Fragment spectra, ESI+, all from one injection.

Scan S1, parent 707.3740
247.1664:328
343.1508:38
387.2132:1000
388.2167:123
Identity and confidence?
Candidate ion formulas, none certain: C39H56NaO10+ 0.19. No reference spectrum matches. Eluted at 4.5 min.

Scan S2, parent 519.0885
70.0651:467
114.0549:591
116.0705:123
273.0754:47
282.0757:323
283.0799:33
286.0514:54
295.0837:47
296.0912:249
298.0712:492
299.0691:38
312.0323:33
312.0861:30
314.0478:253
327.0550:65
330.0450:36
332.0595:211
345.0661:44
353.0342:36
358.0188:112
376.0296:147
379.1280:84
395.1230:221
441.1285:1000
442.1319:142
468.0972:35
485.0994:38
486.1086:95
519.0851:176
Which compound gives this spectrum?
Low-mass fragments fit 116.0705 C5H10NO2+, 114.0549 C5H8NO2+, 70.0651 C4H8N+. Candidate ion formulas, none certain: C23H23N2O8S2+ 0.18. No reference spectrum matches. Eluted at 4.5 min.

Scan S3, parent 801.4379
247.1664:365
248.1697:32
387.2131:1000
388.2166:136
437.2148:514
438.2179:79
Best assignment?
Ion formula probably C42H66NaO13+. This ion alone may not settle the call. Eluted at 4.5 min.

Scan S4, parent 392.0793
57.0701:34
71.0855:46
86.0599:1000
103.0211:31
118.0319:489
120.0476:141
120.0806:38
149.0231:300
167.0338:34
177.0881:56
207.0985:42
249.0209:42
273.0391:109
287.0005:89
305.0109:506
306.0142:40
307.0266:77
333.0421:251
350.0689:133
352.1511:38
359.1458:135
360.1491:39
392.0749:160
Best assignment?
Neutral losses: C2H2O to 350.0689. Fragment formulas: 305.0109 C14H9O6S+, 86.0599 C4H8NO+. C18H18NO7S+; most likely C18H17NO7S as [M+H]+. No structure assigned. Eluted at 4.5 min.

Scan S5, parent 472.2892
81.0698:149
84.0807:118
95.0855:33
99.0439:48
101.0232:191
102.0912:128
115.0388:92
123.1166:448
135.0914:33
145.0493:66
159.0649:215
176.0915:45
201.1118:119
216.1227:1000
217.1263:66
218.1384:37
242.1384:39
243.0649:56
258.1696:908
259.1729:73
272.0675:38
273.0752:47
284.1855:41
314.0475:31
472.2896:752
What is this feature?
Ion formula probably C24H42NO8+. A better scan would help confirm this. Eluted at 4.5 min.

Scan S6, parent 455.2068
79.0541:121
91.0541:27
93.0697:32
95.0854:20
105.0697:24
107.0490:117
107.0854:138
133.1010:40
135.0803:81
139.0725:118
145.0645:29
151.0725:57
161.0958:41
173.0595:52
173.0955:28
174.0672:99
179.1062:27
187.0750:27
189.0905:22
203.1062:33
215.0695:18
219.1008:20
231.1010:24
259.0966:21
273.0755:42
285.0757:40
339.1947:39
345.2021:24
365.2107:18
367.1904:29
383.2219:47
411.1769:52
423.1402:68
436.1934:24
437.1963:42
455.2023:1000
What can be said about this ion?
Neutral losses: H2O to 437.1963. Low-mass fragments fit 135.0803 C9H11O+, 133.1010 C10H13+, 107.0854 C8H11+, 107.0490 C7H7O+, 105.0697 C8H9+, 93.0697 C7H9+, 91.0541 C7H7+, 79.0541 C6H7+. No confident formula. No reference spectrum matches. Eluted at 4.5 min.

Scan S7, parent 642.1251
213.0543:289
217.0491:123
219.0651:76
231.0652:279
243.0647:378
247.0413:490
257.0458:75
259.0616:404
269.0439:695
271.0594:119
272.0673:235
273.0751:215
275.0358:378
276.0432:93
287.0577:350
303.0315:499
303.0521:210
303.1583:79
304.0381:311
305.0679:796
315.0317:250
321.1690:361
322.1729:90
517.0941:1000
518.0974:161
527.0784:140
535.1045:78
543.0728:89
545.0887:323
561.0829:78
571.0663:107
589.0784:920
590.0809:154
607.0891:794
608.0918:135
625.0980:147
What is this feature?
Neutral losses: NH3 to 625.0980, H2O + NH3 to 607.0891. Ion formula probably C30H28NO13S+. This ion alone may not settle the call. Eluted at 4.5 min.

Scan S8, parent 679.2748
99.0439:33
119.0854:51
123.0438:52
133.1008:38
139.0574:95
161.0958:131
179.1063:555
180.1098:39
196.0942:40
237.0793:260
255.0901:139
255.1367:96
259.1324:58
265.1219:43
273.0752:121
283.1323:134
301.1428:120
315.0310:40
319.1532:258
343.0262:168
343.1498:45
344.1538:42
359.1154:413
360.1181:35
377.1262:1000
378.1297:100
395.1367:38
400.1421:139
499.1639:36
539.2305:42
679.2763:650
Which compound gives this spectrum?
Low-mass fragments fit 123.0438 C7H7O2+, 119.0854 C9H11+. No confident formula. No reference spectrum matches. Eluted at 4.5 min.

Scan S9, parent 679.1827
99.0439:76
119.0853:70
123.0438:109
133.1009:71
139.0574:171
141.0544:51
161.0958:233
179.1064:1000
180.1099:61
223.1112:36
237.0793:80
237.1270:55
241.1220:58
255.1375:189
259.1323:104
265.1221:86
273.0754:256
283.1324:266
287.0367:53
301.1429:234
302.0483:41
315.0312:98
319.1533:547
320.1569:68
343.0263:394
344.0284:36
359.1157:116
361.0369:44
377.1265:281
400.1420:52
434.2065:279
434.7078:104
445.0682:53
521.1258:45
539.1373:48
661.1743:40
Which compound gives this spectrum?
Low-mass fragments fit 141.0544 C7H9O3+, 133.1009 C10H13+, 123.0438 C7H7O2+, 119.0853 C9H11+, 99.0439 C5H7O2+. No confident formula. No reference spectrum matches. Eluted at 4.5 min.

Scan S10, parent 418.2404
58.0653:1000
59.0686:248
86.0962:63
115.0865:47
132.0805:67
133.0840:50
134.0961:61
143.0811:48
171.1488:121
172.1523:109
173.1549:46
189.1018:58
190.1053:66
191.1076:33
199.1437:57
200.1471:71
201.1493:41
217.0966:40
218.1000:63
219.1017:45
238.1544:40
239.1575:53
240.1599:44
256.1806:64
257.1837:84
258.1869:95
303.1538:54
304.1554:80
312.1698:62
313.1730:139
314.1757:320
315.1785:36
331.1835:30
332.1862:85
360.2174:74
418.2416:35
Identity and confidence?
Low-mass fragments fit 171.1488 C9H19N2O+, 134.0961 C9H12N+, 132.0805 C9H10N+, 86.0962 C5H12N+, 58.0653 C3H8N+. No confident formula. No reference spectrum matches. Eluted at 4.6 min.

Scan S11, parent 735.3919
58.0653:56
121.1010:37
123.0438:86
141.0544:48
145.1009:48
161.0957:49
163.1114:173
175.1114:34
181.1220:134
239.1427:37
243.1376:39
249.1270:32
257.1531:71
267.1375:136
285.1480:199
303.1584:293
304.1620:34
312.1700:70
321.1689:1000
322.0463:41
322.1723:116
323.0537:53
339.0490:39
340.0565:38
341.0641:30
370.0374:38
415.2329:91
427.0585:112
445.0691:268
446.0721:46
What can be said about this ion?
Low-mass fragments fit 163.1114 C11H15O+, 123.0438 C7H7O2+, 58.0653 C3H8N+. No confident formula. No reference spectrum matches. Eluted at 4.6 min.

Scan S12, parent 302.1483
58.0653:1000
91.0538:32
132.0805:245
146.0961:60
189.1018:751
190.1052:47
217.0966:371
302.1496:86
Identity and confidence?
Main product ions: 217.0966 C12H13N2O2+, 189.1018 C11H13N2O+, 146.0961 C10H12N+, 132.0805 C9H10N+, 58.0653 C3H8N+. C16H20N3O3+; most likely C16H19N3O3 as [M+H]+. No structure assigned. Eluted at 4.6 min.
Structure candidates for C16H19N3O3 [M+H]+, most likely first: CC1C(=O)N(C)C(=Cc2ccccc2)C(=O)NCC(=O)N1C (in silico) 0.15 | none of these 0.85

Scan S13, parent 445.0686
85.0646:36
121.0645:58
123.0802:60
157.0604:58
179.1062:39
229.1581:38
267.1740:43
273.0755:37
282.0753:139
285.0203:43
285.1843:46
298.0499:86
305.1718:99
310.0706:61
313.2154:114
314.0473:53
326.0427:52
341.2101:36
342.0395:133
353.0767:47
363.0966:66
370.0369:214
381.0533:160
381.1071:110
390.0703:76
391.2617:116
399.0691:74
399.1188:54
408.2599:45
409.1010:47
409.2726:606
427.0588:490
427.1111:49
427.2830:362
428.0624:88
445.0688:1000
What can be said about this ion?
Neutral losses: H2O to 427.0588, CH2O2 + H2O to 381.0533, C2H5NO2 to 370.0369. Peaks explained: 427.0588 C20H15N2O7S+, 381.0533 C19H13N2O5S+, 370.0369 C18H12NO6S+, 282.0753 C16H12NO4+. Ion formula probably C20H17N2O8S+. Eluted at 4.5 min.

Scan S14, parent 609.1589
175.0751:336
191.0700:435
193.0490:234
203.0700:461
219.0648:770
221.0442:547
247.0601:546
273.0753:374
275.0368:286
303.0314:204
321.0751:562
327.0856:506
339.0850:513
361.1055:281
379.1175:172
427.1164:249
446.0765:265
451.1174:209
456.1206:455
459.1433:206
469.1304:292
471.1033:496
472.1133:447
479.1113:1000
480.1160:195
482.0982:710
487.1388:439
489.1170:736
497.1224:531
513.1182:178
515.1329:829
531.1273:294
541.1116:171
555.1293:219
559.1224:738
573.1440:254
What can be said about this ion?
Peaks explained: 515.1329 C29H23O9+, 479.1113 C29H19O7+, 219.0648 C12H11O4+. Ion formula probably C31H29O13+. Eluted at 4.5 min.

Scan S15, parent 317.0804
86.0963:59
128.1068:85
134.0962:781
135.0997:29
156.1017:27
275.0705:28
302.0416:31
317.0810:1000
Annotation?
Ion formula probably C20H13O4+. This spectrum alone may not be enough to confirm it. Eluted at 4.5 min.

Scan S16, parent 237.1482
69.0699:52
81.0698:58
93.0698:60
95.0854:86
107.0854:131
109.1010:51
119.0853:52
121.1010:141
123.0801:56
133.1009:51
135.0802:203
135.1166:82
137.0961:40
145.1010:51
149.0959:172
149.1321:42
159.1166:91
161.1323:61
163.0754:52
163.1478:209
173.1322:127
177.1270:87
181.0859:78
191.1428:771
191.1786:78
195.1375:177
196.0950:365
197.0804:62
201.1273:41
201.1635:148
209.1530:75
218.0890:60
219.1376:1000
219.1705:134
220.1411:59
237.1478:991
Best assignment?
Neutral losses: H2O to 219.1376, C2H2O to 195.1375, CH2O2 to 191.1428, C2H2O3 to 163.1478. Fragments: 219.1376 C14H19O2+, 191.1428 C13H19O+, 163.1478 C12H19+. C14H21O3+; most likely C14H20O3 as [M+H]+. No structure assigned. Eluted at 4.5 min.

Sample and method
Source: Alternaria
Mass spectrometer: Q Exactive
Extract: ethyl acetate
Time: 3 weeks
Method: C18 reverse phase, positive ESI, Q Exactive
Material: fungal culture extract
Study: Chemical and Genetic Fungal Diversity
